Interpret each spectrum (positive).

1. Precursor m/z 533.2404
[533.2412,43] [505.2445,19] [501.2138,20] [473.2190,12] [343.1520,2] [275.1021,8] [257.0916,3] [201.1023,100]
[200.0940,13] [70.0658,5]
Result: Best ion formula, uncertain: C29H33N4O6+. Elutes at 241 s.
Candidates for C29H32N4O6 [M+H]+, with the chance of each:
  COC(=O)CC(c1ccc2c(c1)n(C)c(=O)n2C)c1oc(CN2CCN(c3ccccc3)CC2)cc(=O)c1O (in silico) (13%)
  none of these (87%)
Assigned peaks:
  70.0658: C4H8N+
  200.0940: C12H12N2O+•
  201.1023: C12H13N2O+
  275.1021: C14H15N2O4+
  473.2190: C27H29N4O4+ (loss of C2H4O2)
  501.2138: C28H29N4O5+ (loss of CH4O)
  505.2445: C28H33N4O5+ (loss of CO)
  533.2412: C29H33N4O6+ (precursor)

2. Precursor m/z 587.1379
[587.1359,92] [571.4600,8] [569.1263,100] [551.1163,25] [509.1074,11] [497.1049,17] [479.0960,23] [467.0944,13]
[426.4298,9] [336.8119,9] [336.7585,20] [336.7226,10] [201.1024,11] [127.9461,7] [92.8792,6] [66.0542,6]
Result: [M+Na]+ of C26H28O14; best candidate, uncertain: Schaftoside, O=c1cc(-c2ccc(O)cc2)oc2c(C3OCC(O)C(O)C3O)c(O)c(C3OC(CO)C(O)C(O)C3O)c(O)c12. Class: Flavonoids. Elutes at 242 s.
Candidates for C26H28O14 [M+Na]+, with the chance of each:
  Schaftoside, O=c1cc(-c2ccc(O)cc2)oc2c(C3OCC(O)C(O)C3O)c(O)c(C3OC(CO)C(O)C(O)C3O)c(O)c12 (58%)
  Isoschaftoside, O=c1cc(-c2ccc(O)cc2)oc2c(C3OC(CO)C(O)C(O)C3O)c(O)c(C3OCC(O)C(O)C3O)c(O)c12 (11%)
  COc1ccc(-c2cc(=O)c3c(O)c(C4OCC(O)C(O)C4O)c(O)c(C4OCC(O)C(O)C4O)c3o2)cc1O (3%)
  none of these (28%)
Assigned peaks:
  467.0944: C22H20NaO10+ (loss of C4H8O4)
  497.1049: C23H22NaO11+ (loss of C3H6O3)
  569.1263: C26H26NaO13+ (loss of H2O)
  587.1359: C26H28NaO14+ (precursor)

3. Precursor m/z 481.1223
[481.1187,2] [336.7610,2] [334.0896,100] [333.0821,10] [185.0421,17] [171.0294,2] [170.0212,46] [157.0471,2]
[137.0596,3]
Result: Formula candidates: C22H22N2NaO9+ (92% of fragment height). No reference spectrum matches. Elutes at 243 s.

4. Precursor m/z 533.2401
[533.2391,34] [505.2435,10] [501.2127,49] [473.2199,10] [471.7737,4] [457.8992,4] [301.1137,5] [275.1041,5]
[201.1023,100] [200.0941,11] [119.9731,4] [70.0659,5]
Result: Best ion formula, uncertain: C29H33N4O6+. Elutes at 243 s.
Candidates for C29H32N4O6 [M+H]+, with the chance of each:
  COC(=O)CC(c1ccc2c(c1)n(C)c(=O)n2C)c1oc(CN2CCN(c3ccccc3)CC2)cc(=O)c1O (in silico) (13%)
  none of these (87%)
Assigned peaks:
  70.0659: C4H8N+
  200.0941: C12H12N2O+•
  201.1023: C12H13N2O+
  275.1041: C14H15N2O4+
  301.1137: C11H17N4O6+
  473.2199: C27H29N4O4+ (loss of C2H4O2)
  501.2127: C28H29N4O5+ (loss of CH4O)
  505.2435: C28H33N4O5+ (loss of CO)
  533.2391: C29H33N4O6+ (precursor)

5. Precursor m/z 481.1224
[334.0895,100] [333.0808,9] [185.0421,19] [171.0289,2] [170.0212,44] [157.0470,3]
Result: Formula candidates: C22H22N2NaO9+ (93% of fragment height). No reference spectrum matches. Elutes at 243 s.

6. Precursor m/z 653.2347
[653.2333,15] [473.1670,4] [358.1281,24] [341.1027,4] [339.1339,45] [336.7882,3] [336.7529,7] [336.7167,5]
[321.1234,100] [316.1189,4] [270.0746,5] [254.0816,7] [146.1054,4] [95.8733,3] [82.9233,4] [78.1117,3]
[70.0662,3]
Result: Formula candidates: C33H37N2O12+ (71% of fragment height). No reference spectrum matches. Elutes at 244 s.

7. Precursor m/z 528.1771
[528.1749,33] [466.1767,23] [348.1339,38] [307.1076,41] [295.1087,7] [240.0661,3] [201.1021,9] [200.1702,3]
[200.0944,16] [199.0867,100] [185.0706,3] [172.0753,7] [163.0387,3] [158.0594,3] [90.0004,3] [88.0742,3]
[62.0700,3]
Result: Formula candidates: C29H26N3O7+ (88% of fragment height). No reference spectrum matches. Elutes at 245 s.

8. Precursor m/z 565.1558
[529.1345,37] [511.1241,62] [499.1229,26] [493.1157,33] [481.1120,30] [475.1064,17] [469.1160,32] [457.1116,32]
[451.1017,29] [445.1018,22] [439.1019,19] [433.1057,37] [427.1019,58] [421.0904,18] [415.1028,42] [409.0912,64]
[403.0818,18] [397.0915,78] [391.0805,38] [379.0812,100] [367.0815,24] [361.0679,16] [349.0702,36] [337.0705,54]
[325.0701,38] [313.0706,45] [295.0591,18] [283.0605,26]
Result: The ion is C26H29O14+. Elutes at 246 s.
Assigned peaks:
  283.0605: C16H11O5+
  295.0591: C17H11O5+
  313.0706: C17H13O6+
  325.0701: C18H13O6+
  337.0705: C19H13O6+
  367.0815: C20H15O7+ (loss of C6H14O7)
  397.0915: C21H17O8+ (loss of C5H12O6)
  403.0818: C23H15O7+ (loss of C3H14O7)
  415.1028: C21H19O9+ (loss of C5H10O5)
  421.0904: C23H17O8+ (loss of C3H12O6)
  427.1019: C22H19O9+ (loss of C4H10O5)
  439.1019: C23H19O9+ (loss of C3H10O5)
  451.1017: C24H19O9+ (loss of C2H10O5)
  457.1116: C23H21O10+ (loss of C3H8O4)
  475.1064: C19H23O14+ (loss of C7H6)
  481.1120: C25H21O10+ (loss of CH8O4)
  493.1157: C26H21O10+ (loss of H8O4)
  499.1229: C25H23O11+ (loss of CH6O3)
  511.1241: C26H23O11+ (loss of 3 H2O)
  529.1345: C26H25O12+ (loss of 2 H2O)

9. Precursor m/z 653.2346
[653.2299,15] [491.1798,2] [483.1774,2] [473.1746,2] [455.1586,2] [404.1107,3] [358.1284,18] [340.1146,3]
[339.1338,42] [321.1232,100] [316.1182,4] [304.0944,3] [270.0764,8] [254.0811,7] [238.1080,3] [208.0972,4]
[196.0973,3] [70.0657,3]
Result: Formula candidates: C33H37N2O12+ (94% of fragment height). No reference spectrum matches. Elutes at 246 s.

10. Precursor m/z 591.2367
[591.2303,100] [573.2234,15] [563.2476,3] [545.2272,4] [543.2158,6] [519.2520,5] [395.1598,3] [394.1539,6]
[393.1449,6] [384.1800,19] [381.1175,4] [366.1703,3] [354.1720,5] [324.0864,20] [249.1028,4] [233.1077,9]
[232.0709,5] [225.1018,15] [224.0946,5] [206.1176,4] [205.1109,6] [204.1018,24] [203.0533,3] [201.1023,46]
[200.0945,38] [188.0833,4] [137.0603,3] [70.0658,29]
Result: Low-mass fragments fit 137.0603 C8H9O2+, 70.0658 C4H8N+. Formula candidates: C32H35N2O9+ (97% of fragment height). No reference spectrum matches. Elutes at 248 s.

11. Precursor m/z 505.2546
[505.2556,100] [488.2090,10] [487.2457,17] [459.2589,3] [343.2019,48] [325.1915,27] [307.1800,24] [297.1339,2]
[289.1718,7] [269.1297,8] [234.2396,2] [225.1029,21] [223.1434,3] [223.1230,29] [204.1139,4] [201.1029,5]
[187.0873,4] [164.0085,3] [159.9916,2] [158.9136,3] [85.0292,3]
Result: Ion C26H37N2O8+, likely [M+H]+ of C26H36N2O8; structure open. Elutes at 249 s.
Assigned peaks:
  85.0292: C4H5O2+
  187.0873: C11H11N2O+
  201.1029: C12H13N2O+
  223.1230: C15H15N2+
  223.1434: C12H19N2O2+
  225.1029: C14H13N2O+
  269.1297: C16H17N2O2+
  297.1339: C15H21O6+
  307.1800: C20H23N2O+ (loss of C6H14O7)
  325.1915: C20H25N2O2+ (loss of C6H12O6)
  343.2019: C20H27N2O3+ (loss of C6H10O5)
  487.2457: C26H35N2O7+ (loss of H2O)
  505.2556: C26H37N2O8+ (precursor)

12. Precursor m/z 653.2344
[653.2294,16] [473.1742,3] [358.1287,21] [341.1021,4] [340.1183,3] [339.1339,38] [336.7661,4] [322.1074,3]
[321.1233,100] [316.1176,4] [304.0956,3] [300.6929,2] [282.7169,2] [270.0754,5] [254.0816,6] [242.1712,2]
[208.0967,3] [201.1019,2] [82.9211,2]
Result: Formula candidates: C33H37N2O12+ (79% of fragment height). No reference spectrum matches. Elutes at 249 s.

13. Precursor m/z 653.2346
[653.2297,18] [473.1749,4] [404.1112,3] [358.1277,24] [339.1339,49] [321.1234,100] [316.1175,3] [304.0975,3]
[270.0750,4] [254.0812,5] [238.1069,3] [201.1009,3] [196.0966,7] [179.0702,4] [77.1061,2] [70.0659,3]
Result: Formula candidates: C33H37N2O12+ (93% of fragment height). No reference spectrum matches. Elutes at 250 s.

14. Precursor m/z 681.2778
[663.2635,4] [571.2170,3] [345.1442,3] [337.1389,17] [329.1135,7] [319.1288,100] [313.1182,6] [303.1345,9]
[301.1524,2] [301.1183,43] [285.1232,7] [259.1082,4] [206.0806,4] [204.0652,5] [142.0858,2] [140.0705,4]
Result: Formula candidates: C39H41N2O9+ (85% of fragment height). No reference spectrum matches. Elutes at 251 s.

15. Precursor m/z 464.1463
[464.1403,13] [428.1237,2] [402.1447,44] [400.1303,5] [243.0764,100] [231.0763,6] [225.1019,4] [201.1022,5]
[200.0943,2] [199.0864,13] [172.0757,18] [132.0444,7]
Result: Ion C24H22N3O7+, likely [M+H]+ of C24H21N3O7; structure open. Elutes at 252 s.
Assigned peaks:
  132.0444: C8H6NO+
  172.0757: C11H10NO+
  199.0864: C12H11N2O+
  201.1022: C12H13N2O+
  225.1019: C14H13N2O+
  231.0763: C12H11N2O3+
  243.0764: C13H11N2O3+
  400.1303: C23H18N3O4+ (loss of CH2O2 + H2O)
  402.1447: C23H20N3O4+ (loss of CH2O3)
  464.1403: C24H22N3O7+ (precursor)

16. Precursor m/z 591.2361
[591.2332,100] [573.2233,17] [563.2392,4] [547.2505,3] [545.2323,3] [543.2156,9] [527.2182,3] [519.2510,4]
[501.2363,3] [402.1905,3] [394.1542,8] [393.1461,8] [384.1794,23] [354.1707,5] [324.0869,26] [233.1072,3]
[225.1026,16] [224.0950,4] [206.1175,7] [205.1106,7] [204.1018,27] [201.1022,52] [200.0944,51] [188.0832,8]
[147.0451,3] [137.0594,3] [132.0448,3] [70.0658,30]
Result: Low-mass fragments fit 70.0658 C4H8N+. Formula candidates: C32H35N2O9+ (100% of fragment height). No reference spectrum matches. Elutes at 253 s.

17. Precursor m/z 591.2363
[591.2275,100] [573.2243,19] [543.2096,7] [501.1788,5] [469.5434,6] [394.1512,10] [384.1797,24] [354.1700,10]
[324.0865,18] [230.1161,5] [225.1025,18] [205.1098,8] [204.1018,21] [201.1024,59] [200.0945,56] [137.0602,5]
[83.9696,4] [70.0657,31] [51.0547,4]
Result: Neutral losses: H2O to 573.2243. Low-mass fragments fit 70.0657 C4H8N+. Formula candidates: C32H35N2O9+ (87% of fragment height). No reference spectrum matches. Elutes at 253 s.

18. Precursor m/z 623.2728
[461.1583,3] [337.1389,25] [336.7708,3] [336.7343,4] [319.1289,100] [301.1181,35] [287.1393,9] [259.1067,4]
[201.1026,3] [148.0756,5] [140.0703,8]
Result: Best ion formula, uncertain: C32H39N4O9+. This scan alone may not settle the call. Elutes at 253 s.
Assigned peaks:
  140.0703: C7H10NO2+
  148.0756: C9H10NO+
  287.1393: C16H19N2O3+
  301.1181: C16H17N2O4+
  319.1289: C16H19N2O5+
  337.1389: C16H21N2O6+

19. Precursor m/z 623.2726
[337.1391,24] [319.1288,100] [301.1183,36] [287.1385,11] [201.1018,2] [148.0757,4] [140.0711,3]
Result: Best ion formula, uncertain: C32H39N4O9+. This scan alone may not settle the call. Elutes at 254 s.
Assigned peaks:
  148.0757: C9H10NO+
  287.1385: C16H19N2O3+
  301.1183: C16H17N2O4+
  319.1288: C16H19N2O5+
  337.1391: C16H21N2O6+

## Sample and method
Source: Indigofera tinctoria
MS platform: Orbitrap Fusion
This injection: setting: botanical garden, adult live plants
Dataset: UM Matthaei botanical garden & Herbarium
